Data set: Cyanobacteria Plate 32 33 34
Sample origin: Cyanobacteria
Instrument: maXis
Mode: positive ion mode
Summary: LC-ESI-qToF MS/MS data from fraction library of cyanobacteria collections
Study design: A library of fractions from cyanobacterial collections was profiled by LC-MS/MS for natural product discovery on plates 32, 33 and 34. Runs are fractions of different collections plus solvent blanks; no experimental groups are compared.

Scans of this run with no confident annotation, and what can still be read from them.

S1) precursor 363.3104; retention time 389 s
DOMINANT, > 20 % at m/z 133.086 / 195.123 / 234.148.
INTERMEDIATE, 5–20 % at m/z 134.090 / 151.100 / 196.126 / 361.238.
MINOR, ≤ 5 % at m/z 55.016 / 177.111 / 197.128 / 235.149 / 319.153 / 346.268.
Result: Tentatively 3,6,9,12-Tetraoxatetracosan-1-ol, CCCCCCCCCCCCOCCOCCOCCOCCO or a related isomer (C20H42O5, [M+H]+). Class: Organooxygen compounds.
Peaks: 195.123: C8H19O5+
Ranked candidates for C20H42O5 [M+H]+: 3,6,9,12-Tetraoxatetracosan-1-ol, CCCCCCCCCCCCOCCOCCOCCOCCO: 0.56; other: 0.44

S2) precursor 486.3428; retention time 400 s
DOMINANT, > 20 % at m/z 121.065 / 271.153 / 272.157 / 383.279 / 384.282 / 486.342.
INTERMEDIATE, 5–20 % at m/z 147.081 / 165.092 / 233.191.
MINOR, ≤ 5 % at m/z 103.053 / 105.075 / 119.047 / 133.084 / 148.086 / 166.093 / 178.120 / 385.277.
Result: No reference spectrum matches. No confident formula. By mass alone: 165.092 C10H13O2+, 121.065 C8H9O+, 103.053 C8H7+.

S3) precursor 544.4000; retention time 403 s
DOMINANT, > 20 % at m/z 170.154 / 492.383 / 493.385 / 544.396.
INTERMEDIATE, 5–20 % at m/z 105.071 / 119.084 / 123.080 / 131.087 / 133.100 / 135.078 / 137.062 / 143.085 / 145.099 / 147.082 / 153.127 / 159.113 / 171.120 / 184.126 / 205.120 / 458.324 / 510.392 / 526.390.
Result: Tentative composition C33H54NO5+.
